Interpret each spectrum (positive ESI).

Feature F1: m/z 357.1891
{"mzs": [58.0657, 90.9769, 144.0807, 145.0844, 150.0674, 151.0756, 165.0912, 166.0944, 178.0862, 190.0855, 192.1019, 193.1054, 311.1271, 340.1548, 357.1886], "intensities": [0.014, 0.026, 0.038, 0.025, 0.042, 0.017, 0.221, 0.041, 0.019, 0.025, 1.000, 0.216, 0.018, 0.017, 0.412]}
Ion formula probably C21H26NO4+. What was isolated is the M+1 isotope of that ion. It comes off at 118 s.

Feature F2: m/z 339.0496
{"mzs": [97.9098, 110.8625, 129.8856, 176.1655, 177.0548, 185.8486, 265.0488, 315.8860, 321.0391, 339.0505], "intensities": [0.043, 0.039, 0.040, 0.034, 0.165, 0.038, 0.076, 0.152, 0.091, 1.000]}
Ion formula probably C18H11O7+. It comes off at 119 s.

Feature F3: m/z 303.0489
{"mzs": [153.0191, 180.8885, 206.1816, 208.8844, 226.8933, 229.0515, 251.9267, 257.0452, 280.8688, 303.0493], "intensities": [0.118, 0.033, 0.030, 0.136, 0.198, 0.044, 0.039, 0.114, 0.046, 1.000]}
Reads as inorganic or metal-containing ion. It comes off at 120 s.

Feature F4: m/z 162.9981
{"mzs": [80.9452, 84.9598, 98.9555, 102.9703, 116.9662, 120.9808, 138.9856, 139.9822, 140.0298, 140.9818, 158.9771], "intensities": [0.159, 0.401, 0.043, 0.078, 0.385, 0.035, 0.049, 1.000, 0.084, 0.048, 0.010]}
Reads as inorganic or metal-containing ion. This scan alone may not settle the call. It comes off at 120 s.

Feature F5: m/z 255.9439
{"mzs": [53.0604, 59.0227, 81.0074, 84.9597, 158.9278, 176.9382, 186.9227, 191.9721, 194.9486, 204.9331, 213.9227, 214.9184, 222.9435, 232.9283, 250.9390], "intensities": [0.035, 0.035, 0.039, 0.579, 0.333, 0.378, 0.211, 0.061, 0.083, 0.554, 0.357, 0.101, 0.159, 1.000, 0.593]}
Reads as inorganic or metal-containing ion. It comes off at 121 s.

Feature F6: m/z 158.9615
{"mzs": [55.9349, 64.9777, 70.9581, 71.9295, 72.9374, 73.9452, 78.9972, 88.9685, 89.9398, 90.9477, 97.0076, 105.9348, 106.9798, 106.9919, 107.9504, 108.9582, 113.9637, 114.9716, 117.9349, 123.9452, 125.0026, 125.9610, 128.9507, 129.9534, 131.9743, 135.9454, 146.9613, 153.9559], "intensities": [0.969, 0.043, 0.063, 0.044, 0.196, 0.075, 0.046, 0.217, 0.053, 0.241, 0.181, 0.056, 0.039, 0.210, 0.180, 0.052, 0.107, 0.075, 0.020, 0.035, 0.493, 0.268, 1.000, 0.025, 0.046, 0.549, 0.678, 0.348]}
Reads as inorganic or metal-containing ion. It comes off at 122 s.

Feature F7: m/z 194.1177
{"mzs": [58.0656, 58.9609, 76.9712, 89.0596, 99.9870, 107.0489, 109.9586, 117.9976, 133.0287, 134.0321, 135.0441, 135.1167, 136.0476, 137.0603, 141.9706, 142.9781, 145.0287, 149.0598, 163.0390, 165.0548, 170.9729, 177.0547, 178.0259, 188.9687, 194.1176], "intensities": [0.174, 0.063, 0.006, 0.008, 0.032, 0.026, 0.008, 0.019, 0.058, 0.018, 0.541, 0.018, 0.023, 0.007, 0.015, 0.009, 0.014, 0.024, 0.009, 0.008, 0.025, 0.083, 0.022, 0.006, 1.000], "ion": ["C3H8N+", "", "", "", "", "C7H7O+", "", "", "", "", "C8H7O2+", "", "", "", "", "", "", "C9H9O2+", "", "", "", "", "", "", "C11H16NO2+ (precursor)"]}
Ion C11H16NO2+, likely [M+H]+ of C11H15NO2; structure open. This scan alone may not settle the call. It comes off at 123 s.

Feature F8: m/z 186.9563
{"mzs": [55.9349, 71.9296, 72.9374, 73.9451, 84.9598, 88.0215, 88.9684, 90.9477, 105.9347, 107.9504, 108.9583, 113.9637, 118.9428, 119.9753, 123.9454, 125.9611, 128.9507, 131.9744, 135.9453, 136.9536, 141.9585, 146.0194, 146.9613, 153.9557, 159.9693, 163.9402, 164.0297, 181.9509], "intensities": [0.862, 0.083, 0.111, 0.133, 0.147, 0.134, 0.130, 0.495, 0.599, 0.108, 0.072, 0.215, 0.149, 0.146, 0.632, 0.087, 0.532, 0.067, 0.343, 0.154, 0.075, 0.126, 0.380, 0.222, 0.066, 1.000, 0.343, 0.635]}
Reads as inorganic or metal-containing ion. It comes off at 123 s.

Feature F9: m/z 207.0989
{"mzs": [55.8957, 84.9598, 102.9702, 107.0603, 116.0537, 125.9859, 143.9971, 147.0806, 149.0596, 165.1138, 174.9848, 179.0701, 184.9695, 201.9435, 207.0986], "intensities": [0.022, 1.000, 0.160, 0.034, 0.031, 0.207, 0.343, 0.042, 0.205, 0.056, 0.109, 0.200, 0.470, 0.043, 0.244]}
Composition C10H16NaO3+; not identified further. This ion alone may not settle the call. Some main peaks are unassigned, so the spectrum may be mixed. It comes off at 124 s.

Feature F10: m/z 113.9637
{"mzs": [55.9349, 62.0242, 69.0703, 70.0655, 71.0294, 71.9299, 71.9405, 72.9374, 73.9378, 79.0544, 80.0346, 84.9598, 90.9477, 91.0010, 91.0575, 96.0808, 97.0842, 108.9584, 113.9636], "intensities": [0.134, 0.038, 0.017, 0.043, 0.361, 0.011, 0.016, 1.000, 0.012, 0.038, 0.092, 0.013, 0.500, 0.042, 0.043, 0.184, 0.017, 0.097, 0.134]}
Reads as iron adduct ion (FeC2H4NO+). It comes off at 125 s.

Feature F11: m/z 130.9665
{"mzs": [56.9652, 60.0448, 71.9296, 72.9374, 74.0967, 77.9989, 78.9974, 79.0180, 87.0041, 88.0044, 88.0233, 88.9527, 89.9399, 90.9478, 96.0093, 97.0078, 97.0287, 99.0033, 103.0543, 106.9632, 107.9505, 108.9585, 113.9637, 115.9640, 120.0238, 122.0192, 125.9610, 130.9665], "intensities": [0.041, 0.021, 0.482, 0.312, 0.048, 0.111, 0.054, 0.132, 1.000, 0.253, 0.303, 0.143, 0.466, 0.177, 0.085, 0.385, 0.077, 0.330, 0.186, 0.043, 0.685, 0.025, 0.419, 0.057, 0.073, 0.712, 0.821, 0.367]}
Reads as iron adduct ion (FeC2H5NO2+). It comes off at 126 s.

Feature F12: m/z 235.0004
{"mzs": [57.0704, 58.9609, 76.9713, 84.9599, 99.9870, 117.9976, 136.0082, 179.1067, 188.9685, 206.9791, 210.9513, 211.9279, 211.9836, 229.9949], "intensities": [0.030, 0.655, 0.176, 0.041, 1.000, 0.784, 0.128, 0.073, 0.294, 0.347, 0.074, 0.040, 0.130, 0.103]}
Reads as inorganic or metal-containing ion. It comes off at 128 s.

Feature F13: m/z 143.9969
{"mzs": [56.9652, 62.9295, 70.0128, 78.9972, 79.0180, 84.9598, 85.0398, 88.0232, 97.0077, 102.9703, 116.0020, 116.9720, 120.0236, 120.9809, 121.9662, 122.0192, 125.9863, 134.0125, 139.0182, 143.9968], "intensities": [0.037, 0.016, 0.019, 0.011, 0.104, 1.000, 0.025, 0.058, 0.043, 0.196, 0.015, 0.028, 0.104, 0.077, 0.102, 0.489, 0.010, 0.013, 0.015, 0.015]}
Reads as inorganic or metal-containing ion. This scan alone may not settle the call. It comes off at 129 s.

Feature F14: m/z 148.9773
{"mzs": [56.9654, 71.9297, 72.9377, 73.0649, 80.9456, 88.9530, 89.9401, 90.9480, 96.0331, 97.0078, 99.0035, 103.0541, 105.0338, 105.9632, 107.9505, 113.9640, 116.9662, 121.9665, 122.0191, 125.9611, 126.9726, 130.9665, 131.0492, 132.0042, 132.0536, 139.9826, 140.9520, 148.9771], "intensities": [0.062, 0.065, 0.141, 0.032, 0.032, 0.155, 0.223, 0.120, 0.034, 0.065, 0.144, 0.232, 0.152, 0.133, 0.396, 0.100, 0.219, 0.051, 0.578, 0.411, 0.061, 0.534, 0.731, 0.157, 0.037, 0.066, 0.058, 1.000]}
Reads as inorganic or metal-containing ion. It comes off at 130 s.

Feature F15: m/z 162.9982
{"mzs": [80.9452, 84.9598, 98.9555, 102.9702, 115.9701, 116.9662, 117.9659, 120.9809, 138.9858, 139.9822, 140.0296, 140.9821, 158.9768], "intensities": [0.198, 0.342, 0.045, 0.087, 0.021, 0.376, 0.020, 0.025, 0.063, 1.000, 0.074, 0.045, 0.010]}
Reads as inorganic or metal-containing ion. This scan alone may not settle the call. It comes off at 130 s.

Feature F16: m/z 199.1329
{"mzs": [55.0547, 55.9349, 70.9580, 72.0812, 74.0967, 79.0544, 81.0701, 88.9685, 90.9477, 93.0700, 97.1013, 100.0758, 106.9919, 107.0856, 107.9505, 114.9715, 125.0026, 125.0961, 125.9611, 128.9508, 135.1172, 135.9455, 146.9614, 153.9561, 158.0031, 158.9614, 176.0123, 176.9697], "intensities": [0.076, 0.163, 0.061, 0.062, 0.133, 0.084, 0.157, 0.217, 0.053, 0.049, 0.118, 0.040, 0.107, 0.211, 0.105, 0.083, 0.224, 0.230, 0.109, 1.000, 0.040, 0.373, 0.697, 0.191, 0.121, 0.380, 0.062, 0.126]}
Ion formula probably C11H19O3+. Some main peaks are unassigned, so the spectrum may be mixed. It comes off at 133 s.

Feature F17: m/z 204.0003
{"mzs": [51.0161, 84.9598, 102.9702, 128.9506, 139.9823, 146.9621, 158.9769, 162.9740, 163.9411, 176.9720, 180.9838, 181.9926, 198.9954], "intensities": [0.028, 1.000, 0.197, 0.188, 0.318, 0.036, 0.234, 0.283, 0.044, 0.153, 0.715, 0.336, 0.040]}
Reads as inorganic or metal-containing ion. It comes off at 133 s.

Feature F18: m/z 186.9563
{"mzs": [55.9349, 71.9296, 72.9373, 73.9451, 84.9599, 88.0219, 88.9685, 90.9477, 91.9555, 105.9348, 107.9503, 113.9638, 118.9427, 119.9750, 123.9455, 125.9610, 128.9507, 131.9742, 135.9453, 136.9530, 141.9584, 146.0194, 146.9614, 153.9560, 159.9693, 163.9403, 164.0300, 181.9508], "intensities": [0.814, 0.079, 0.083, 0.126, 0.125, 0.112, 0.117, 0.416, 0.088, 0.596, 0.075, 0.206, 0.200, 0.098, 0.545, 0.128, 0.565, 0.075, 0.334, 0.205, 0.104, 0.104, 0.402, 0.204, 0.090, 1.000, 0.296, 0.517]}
Reads as inorganic or metal-containing ion. It comes off at 133 s.

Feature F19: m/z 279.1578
{"mzs": [55.0547, 57.0704, 79.9410, 80.9481, 81.0708, 84.9598, 117.0698, 119.0859, 131.0856, 135.0806, 143.0851, 149.0239, 155.0860, 168.0952, 183.1168, 200.9187, 202.0086, 219.0576, 229.1237, 256.9101], "intensities": [0.101, 0.143, 0.126, 0.217, 0.128, 0.151, 0.145, 0.742, 0.135, 0.126, 0.394, 0.696, 0.245, 0.165, 1.000, 0.228, 0.131, 0.492, 0.143, 0.170], "ion": ["C4H7+", "C4H9+", "", "", "C6H9+", "", "C9H9+", "C9H11+", "C10H11+", "C9H11O+", "C11H11+", "C8H5O3+", "", "", "C14H15+", "", "", "", "", ""]}
Ion C16H23O4+, likely [M+H]+ of C16H22O4; structure open. This scan alone may not settle the call. It comes off at 134 s.
Candidates for C16H22O4 [M+H]+, with the chance of each: 0.18 Dibutyl phthalate, CCCCOC(=O)c1ccccc1C(=O)OCCCC; 0.05 Octyl hydrogen phthalate, CCCCCCCCOC(=O)c1ccccc1C(=O)O; 0.04 Diisobutyl phthalate, CC(C)COC(=O)c1ccccc1C(=O)OCC(C)C; 0.73 something else

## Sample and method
Mass spectrometer: Q-Exactive plus
Preparation in this study: Standard mixtures injected at 5 or 25 uL on Q-Exactive Plus; MS1 resolution 17K or 35K; data-dependent MS2 TOP4 or TOP8.
Method: MS1 resolution 17K, TOP8
Run type: standard
Material: NIH standard mixture
Dose: concentration level 2
Project: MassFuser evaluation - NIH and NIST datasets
